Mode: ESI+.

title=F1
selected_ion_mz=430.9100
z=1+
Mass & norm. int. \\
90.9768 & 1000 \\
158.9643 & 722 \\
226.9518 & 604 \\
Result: Likely inorganic or metal-containing ion. Observed at 11.8 min.

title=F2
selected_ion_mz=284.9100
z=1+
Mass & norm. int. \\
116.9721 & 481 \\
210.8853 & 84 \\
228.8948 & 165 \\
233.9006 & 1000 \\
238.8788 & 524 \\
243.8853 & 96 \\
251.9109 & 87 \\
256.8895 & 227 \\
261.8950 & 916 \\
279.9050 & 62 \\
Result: Likely inorganic or metal-containing ion. Observed at 10.5 min.

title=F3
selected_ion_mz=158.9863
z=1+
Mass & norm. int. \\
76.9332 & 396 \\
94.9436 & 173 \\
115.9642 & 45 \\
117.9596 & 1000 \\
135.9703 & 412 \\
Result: Likely inorganic or metal-containing ion. Observed at 11.8 min.

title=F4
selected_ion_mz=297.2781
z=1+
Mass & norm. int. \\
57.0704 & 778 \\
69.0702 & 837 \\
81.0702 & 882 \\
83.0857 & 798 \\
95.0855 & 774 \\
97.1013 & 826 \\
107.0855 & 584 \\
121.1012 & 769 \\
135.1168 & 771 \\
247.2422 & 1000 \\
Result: A weak lead: FA 18:1 methyl ester, C19H36O2, [M+H]+. Observed at 9.3 min.
Peaks: 247.2422 C18H31+ (CH6O2 lost); 135.1168 C10H15+; 121.1012 C9H13+; 107.0855 C8H11+; 97.1013 C7H13+; 95.0855 C7H11+; 83.0857 C6H11+; 81.0702 C6H9+; 69.0702 C5H9+; 57.0704 C4H9+

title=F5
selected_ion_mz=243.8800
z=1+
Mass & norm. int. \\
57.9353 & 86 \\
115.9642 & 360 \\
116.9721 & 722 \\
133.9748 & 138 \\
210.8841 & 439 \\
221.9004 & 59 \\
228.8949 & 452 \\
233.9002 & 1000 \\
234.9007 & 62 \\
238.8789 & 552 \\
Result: Likely inorganic or metal-containing ion. Observed at 9.2 min.

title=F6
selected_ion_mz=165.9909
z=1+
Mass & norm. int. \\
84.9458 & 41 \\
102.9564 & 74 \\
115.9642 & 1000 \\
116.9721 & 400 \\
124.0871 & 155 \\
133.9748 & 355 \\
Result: Likely inorganic or metal-containing ion. Observed at 9.3 min.

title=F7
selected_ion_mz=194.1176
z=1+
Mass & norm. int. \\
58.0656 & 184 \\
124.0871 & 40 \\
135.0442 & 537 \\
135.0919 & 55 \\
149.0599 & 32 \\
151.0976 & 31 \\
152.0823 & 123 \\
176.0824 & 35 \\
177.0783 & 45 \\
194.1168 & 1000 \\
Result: C11H16NO2+; most likely C11H15NO2 as [M+H]+. No structure assigned. A better scan would help confirm this. Observed at 9.2 min.
Peaks: 194.1168 precursor; 149.0599 C9H9O2+ (C2H7N lost); 135.0442 C8H7O2+ (C3H9N lost); 58.0656 C3H8N+

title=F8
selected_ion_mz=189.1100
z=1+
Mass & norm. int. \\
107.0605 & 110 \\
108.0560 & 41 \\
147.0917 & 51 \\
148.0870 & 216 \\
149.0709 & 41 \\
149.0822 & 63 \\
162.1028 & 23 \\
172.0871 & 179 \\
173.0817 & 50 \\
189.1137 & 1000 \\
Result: By mass alone: 108.0560 C5H6N3+, 107.0605 C6H7N2+. No confident formula. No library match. Observed at 11.8 min.

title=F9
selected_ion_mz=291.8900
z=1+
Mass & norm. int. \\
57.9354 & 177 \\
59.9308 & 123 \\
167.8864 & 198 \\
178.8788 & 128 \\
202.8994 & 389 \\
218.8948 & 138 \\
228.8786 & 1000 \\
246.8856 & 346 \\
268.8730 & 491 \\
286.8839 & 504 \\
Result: Likely inorganic or metal-containing ion. Observed at 11.8 min.

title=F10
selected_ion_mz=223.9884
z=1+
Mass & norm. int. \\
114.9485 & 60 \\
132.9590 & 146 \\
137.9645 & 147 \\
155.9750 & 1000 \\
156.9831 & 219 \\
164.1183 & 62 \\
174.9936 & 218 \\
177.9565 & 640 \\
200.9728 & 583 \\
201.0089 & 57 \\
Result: Likely inorganic or metal-containing ion. Observed at 11.7 min.

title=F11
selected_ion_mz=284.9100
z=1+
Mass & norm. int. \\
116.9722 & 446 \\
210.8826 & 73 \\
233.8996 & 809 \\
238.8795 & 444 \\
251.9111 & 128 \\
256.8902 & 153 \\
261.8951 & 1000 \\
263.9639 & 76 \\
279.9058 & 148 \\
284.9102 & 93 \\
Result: Likely inorganic or metal-containing ion. Observed at 11.5 min.

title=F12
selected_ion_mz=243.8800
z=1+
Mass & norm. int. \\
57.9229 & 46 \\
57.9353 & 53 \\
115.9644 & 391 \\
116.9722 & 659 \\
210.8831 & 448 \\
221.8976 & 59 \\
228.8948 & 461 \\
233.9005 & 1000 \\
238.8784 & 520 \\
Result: Likely inorganic or metal-containing ion. Observed at 10.8 min.

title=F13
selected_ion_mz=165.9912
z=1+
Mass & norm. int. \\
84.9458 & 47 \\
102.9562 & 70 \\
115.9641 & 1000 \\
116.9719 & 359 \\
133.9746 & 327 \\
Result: Likely inorganic or metal-containing ion. Observed at 11.8 min.

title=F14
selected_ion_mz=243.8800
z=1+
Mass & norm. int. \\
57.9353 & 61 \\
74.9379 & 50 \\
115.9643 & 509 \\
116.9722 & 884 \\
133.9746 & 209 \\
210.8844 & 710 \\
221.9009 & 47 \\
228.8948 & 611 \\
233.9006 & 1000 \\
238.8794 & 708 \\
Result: Likely inorganic or metal-containing ion. Observed at 9.7 min.

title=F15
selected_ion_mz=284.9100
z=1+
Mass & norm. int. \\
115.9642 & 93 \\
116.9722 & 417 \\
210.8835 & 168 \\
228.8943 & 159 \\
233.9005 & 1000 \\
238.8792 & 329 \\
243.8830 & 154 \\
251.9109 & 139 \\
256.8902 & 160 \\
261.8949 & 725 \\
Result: Likely inorganic or metal-containing ion. Observed at 9.5 min.

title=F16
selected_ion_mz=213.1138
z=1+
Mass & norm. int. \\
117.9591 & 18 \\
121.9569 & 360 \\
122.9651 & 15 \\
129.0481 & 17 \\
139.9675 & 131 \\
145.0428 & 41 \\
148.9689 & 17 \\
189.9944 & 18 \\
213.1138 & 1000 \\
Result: Likely inorganic or metal-containing ion. A better scan would help confirm this. Observed at 11.8 min.

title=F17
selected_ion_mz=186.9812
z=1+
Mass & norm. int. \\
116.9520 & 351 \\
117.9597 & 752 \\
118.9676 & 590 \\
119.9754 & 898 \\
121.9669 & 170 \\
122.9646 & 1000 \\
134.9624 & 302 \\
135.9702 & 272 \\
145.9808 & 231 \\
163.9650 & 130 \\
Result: Likely inorganic or metal-containing ion. Observed at 11.8 min.

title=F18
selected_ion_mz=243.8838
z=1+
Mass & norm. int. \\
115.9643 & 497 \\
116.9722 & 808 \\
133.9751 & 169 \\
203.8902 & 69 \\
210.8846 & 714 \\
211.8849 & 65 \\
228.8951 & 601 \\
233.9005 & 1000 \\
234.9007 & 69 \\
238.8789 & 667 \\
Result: Likely inorganic or metal-containing ion. Observed at 10.2 min.

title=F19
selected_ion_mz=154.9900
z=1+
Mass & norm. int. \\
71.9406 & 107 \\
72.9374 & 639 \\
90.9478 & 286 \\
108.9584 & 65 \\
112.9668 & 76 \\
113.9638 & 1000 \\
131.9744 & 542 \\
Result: Likely inorganic or metal-containing ion. Observed at 11.8 min.

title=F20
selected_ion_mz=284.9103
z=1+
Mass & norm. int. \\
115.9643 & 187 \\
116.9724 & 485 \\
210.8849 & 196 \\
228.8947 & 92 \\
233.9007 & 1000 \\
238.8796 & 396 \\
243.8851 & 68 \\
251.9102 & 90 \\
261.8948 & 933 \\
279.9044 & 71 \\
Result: Likely inorganic or metal-containing ion. Observed at 10.0 min.

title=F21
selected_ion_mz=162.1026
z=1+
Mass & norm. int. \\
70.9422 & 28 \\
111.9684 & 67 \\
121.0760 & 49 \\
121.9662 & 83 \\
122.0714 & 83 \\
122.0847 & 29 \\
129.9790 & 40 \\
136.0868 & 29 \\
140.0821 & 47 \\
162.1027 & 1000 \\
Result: The ion is C9H12N3+. Observed at 11.7 min.

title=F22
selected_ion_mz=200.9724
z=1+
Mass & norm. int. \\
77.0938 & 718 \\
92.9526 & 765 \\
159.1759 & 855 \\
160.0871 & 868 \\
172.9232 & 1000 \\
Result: Likely inorganic or metal-containing ion. A better scan would help confirm this. Observed at 11.7 min.

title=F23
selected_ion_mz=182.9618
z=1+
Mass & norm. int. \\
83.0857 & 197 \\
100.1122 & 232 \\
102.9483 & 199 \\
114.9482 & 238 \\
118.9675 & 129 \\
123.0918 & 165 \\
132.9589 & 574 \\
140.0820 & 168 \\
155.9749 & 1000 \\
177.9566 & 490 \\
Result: Likely inorganic or metal-containing ion. Observed at 11.8 min.

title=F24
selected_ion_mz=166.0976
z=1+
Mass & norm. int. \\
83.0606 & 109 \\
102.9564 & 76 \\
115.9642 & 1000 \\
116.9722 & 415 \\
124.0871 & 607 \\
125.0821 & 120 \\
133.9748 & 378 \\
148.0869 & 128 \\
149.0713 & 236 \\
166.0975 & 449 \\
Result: The ion is C8H12N3O+. A better scan would help confirm this. Much of the strong signal is not assigned to this ion. Observed at 11.7 min.

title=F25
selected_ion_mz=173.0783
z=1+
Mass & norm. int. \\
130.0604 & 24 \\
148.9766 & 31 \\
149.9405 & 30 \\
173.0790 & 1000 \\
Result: Likely inorganic or metal-containing ion. A better scan would help confirm this. Observed at 11.7 min.

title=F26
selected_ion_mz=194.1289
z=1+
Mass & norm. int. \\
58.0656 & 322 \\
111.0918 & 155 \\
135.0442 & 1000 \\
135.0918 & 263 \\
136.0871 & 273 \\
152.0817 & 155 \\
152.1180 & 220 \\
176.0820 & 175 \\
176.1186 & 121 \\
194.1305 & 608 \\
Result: C10H16N3O+; most likely C10H15N3O as [M+H]+. No structure assigned. A better scan would help confirm this. Observed at 11.8 min.
Peaks: 194.1305 precursor; 176.1186 C10H14N3+ (H2O lost); 152.1180 C8H14N3+ (C2H2O lost); 152.0817 C7H10N3O+ (C3H6 lost); 136.0871 C7H10N3+ (C3H6O lost); 135.0918 C8H11N2+ (C2H5NO lost); 111.0918 C6H11N2+ (C4H5NO lost); 58.0656 C3H8N+

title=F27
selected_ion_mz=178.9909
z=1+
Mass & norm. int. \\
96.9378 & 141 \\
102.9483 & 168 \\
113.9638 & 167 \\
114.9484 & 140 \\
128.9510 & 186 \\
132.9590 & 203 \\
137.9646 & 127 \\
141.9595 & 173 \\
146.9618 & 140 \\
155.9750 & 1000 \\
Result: Likely inorganic or metal-containing ion. Observed at 11.8 min.

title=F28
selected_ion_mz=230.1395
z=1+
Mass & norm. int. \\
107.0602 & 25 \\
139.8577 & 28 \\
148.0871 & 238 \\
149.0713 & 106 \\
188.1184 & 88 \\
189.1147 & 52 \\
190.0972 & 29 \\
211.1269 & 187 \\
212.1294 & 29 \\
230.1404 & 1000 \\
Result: C12H16N5+; most likely C12H15N5 as [M+H]+. No structure assigned. A better scan would help confirm this. Observed at 11.7 min.
Peaks: 230.1404 precursor; 189.1147 C10H13N4+ (C2H3N lost); 188.1184 C11H14N3+ (CH2N2 lost); 148.0871 C8H10N3+ (C4H6N2 lost); 107.0602 C6H7N2+
Ranked candidates for C12H15N5 [M+H]+: 26% Cc1cc(Nc2cc(C)nc(C)n2)nc(C)n1; 74% something else

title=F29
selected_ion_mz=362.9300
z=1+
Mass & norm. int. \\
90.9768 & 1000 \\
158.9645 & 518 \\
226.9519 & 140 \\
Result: Probably not a sample metabolite as such: salt cluster ion, C2H9O10SNa6+. Observed at 11.8 min.

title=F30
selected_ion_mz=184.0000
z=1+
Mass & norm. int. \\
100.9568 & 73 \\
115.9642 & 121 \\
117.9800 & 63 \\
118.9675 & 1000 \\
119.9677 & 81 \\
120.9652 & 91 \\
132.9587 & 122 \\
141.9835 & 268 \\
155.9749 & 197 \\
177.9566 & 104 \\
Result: Likely inorganic or metal-containing ion. Observed at 11.8 min.

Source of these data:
Species: Mus musculus
Mass spectrometer: Q Exactive
Preparation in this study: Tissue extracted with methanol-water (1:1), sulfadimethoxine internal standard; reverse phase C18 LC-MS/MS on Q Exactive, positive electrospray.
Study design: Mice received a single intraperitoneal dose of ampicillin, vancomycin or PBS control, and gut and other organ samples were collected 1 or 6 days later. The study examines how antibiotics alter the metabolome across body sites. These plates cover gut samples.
Extract: methanol-water (1:1)
Method: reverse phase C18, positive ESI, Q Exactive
Dataset: ABX 3D Mouse Plates 1-16
Tags: 3DMouse
